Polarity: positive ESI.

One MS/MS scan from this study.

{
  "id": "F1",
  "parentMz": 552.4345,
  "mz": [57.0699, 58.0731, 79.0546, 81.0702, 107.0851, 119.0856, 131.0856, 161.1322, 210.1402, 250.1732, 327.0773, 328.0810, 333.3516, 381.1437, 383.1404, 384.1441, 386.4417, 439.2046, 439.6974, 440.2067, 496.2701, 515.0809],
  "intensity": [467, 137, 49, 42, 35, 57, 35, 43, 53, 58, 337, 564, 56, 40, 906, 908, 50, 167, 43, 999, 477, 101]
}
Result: Small ions: 119.0856 C9H11+, 57.0699 C4H9+. Formula: undetermined. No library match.
